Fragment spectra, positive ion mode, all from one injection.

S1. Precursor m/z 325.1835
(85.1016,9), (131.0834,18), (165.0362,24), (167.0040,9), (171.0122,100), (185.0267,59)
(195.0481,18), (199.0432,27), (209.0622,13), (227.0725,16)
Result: Ion formula probably C18H29O3S+. Retention 4.4 min.
Peak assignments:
- 227.0725: C11H15O3S+
- 209.0622: C11H13O2S+
- 199.0432: C9H11O3S+
- 195.0481: C10H11O2S+
- 185.0267: C8H9O3S+
- 165.0362: C9H9OS+
- 85.1016: C6H13+

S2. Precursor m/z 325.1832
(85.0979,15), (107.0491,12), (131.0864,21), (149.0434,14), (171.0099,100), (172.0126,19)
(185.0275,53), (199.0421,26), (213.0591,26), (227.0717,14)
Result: The ion is C18H29O3S+. Retention 4.4 min.

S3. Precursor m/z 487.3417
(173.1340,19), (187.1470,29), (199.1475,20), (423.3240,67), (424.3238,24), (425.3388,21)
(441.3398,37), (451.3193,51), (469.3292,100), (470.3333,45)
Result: C30H47O5+; most likely C30H46O5 as [M+H]+. No structure assigned. Retention 4.4 min.
Peak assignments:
- 469.3292: C30H45O4+
- 451.3193: C30H43O3+
- 425.3388: C29H45O2+
- 423.3240: C29H43O2+
- 199.1475: C15H19+
- 187.1470: C14H19+

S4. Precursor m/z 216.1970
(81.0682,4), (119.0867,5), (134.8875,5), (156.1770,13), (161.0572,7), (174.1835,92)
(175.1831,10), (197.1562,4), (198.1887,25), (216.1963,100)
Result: Ion formula probably C12H26NO2+. This scan alone may not settle the call. Retention 4.4 min.

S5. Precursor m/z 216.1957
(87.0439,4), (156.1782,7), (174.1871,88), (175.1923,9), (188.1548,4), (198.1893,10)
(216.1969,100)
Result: The ion is C12H26NO2+. This scan alone may not settle the call. Retention 4.5 min.

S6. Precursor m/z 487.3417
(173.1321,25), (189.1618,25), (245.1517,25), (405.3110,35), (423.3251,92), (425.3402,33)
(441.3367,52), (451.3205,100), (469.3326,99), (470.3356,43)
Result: C30H47O5+; most likely C30H46O5 as [M+H]+. No structure assigned. Retention 4.5 min.
Peak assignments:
- 469.3326: C30H45O4+
- 451.3205: C30H43O3+
- 441.3367: C29H45O3+
- 425.3402: C29H45O2+
- 423.3251: C29H43O2+
- 173.1321: C13H17+

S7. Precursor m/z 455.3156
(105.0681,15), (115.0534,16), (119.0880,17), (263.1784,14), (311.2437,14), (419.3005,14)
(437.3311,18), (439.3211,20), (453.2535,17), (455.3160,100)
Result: Ion formula probably C29H43O4+. Retention 4.5 min.

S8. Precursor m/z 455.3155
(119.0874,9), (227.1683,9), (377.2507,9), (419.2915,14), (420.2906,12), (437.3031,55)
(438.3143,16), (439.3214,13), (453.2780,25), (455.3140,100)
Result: Ion formula probably C29H43O4+. Retention 4.5 min.

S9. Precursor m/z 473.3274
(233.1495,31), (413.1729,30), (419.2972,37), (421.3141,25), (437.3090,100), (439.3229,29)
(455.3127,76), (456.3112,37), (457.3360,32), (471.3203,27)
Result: The ion is C29H45O5+. This scan alone may not settle the call. Much of the strong signal is not assigned to this ion. Retention 4.5 min.

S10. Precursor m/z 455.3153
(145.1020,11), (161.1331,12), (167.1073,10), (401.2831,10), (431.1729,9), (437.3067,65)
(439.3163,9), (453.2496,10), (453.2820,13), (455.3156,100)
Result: Ion formula probably C29H43O4+. Retention 4.5 min.
Peak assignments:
- 455.3156: precursor
- 437.3067: C29H41O3+
- 401.2831: C29H37O+
- 167.1073: C10H15O2+
- 161.1331: C12H17+
- 145.1020: C11H13+

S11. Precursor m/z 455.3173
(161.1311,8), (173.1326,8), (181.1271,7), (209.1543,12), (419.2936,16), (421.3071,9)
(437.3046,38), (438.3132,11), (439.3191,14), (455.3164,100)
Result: Ion formula probably C29H43O4+. This scan alone may not settle the call. Retention 4.6 min.
Peak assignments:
- 455.3164: precursor
- 438.3132: C29H42O3+•
- 437.3046: C29H41O3+
- 419.2936: C29H39O2+
- 209.1543: C13H21O2+
- 173.1326: C13H17+

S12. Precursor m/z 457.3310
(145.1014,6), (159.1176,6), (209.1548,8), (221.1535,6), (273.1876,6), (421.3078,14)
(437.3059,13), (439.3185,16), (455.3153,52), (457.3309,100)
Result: The ion is C29H45O4+. This scan alone may not settle the call. Retention 4.6 min.

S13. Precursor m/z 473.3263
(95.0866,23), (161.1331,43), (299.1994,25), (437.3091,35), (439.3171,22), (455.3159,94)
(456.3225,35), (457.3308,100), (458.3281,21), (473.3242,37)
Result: The ion is C29H45O5+. This scan alone may not settle the call. Retention 4.6 min.

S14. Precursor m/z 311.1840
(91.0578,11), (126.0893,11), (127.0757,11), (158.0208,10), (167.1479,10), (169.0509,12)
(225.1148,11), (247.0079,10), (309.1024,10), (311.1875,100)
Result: Ion formula probably C17H27O5+. This scan alone may not settle the call. Retention 4.6 min.

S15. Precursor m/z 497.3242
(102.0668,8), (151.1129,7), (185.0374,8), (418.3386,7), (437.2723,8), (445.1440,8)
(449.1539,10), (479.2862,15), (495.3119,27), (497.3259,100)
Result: The ion is C29H46NaO5+. Another ion of the same compound would help confirm this. Retention 4.6 min.

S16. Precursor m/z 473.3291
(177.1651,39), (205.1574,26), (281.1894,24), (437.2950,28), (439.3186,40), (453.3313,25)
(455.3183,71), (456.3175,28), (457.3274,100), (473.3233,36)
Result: The ion is C29H45O5+. This scan alone may not settle the call. Retention 4.6 min.

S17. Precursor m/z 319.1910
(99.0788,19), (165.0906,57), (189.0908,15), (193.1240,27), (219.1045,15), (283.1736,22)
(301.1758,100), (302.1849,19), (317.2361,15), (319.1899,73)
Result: The ion is C19H27O4+. This scan alone may not settle the call. Retention 4.6 min.

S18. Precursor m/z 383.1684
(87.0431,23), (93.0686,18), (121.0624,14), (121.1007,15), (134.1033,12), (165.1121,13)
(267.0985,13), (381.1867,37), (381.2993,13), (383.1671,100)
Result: Ion formula probably C17H28NaO8+. This scan alone may not settle the call. Retention 4.6 min.

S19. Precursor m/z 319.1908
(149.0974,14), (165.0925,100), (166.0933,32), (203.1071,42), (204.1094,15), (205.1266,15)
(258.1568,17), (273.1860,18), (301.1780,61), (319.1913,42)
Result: C19H27O4+; most likely C19H26O4 as [M+H]+. No structure assigned. Retention 4.6 min.

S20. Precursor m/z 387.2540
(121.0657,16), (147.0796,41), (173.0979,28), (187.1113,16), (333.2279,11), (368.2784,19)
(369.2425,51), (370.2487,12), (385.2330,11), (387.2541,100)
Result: Ion formula probably C24H35O4+. Retention 4.6 min.

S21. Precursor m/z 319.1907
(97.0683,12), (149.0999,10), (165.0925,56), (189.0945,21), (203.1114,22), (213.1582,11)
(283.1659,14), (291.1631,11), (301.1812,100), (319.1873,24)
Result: C19H27O4+; most likely C19H26O4 as [M+H]+. No structure assigned. Retention 4.6 min.

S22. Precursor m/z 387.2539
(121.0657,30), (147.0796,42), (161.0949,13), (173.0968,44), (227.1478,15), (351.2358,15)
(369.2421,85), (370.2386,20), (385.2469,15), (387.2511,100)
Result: Ion formula probably C24H35O4+. Likely class: Steroids and steroid derivatives. Retention 4.6 min.
Chance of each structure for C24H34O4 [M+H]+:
- 12alpha-hydroxy-3-oxochola-4,6-dien-24-oate, CC(CCC(=O)O)C1CCC2C3C=CC4=CC(=O)CCC4(C)C3CC(O)C12C (0.06)
- 1,7-Dioxo-5beta-chol-2-en-24-oic acid, CC(CCC(=O)O)C1CCC2C3C(=O)CC4CC=CC(=O)C4(C)C3CCC12C (0.04)
- 12alpha-Hydroxy-3-oxochola-1,4-dien-24-oic Acid, CC(CCC(=O)O)C1CCC2C3CCC4=CC(=O)C=CC4(C)C3CC(O)C12C (0.03)
- something else (0.87)
Peak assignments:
- 369.2421: C24H33O3+
- 173.0968: C12H13O+
- 147.0796: C10H11O+
- 121.0657: C8H9O+

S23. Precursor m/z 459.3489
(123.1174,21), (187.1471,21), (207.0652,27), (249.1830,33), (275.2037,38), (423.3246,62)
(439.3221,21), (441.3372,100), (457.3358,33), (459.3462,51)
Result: Losses from the precursor: H2O to 441.3372. Fragments with one fitting formula: 123.1174 C9H15+. Formula: undetermined. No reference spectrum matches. Retention 4.6 min.

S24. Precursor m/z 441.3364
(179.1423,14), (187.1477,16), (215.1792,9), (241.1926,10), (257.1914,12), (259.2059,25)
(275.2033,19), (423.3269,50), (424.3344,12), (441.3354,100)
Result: Ion formula probably C29H45O3+. Retention 4.7 min.
Chance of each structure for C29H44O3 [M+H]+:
- CC(=CCCC(C)C1CCC2(C)C3=C(CCC12C)C1(C)CCC(=O)C(C)C1CC3)C(=O)O (0.15)
- CC(=CCCC(C)C1CCC2C3=C(CCC21C)C1(C)CCC(=O)C(C)(C)C1CC3)C(=O)O (0.05)
- something else (0.80)
Peak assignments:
- 441.3354: precursor
- 424.3344: C29H44O2+•
- 423.3269: C29H43O2+
- 259.2059: C18H27O+
- 257.1914: C18H25O+
- 215.1792: C16H23+
- 187.1477: C14H19+
- 179.1423: C12H19O+

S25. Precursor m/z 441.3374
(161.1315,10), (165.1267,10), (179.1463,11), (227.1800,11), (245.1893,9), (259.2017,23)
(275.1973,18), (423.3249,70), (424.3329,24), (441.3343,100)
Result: Ion formula probably C29H45O3+. Retention 4.7 min.
Peak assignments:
- 441.3343: precursor
- 424.3329: C29H44O2+•
- 423.3249: C29H43O2+
- 245.1893: C17H25O+
- 227.1800: C17H23+
- 165.1267: C11H17O+
- 161.1315: C12H17+

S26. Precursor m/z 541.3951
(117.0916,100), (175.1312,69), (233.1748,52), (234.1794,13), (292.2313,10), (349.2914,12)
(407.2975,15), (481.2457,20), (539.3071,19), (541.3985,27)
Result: [M+H]+ of C27H56O10, probably PPG (9), CC(O)COC(C)COC(C)COC(C)COC(C)COC(C)COC(C)COC(C)COC(C)CO. Likely class: Organooxygen compounds. Retention 4.7 min.
Chance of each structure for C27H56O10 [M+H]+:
- PPG (9), CC(O)COC(C)COC(C)COC(C)COC(C)COC(C)COC(C)COC(C)COC(C)CO (0.83)
- something else (0.17)
Peak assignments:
- 541.3985: precursor
- 407.2975: C21H43O7+
- 233.1748: C12H25O4+
- 117.0916: C6H13O2+

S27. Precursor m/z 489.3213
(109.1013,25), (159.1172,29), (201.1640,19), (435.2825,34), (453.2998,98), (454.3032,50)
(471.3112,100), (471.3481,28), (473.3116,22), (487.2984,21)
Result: The ion is C29H45O6+. Retention 4.7 min.

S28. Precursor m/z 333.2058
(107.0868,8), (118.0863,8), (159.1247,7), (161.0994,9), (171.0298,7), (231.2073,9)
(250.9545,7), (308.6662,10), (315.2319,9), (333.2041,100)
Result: Ion formula probably C20H29O4+. Retention 4.7 min.

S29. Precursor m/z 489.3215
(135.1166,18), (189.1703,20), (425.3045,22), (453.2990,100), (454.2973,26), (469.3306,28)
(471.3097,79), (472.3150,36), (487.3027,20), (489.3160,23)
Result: Ion formula probably C29H45O6+. Retention 4.7 min.

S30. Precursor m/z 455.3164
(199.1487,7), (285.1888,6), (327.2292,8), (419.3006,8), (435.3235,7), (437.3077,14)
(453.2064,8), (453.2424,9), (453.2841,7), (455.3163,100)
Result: Ion formula probably C29H43O4+. Retention 4.7 min.

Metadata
Organism: Homo sapiens
Mass spectrometer: maXis
Study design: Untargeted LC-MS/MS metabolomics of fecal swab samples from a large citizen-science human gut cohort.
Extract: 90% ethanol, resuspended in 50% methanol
Material: feces
Clinical group: unhealthy (not otherwise specified)
Data set: AmericanGut3K dataset
Repository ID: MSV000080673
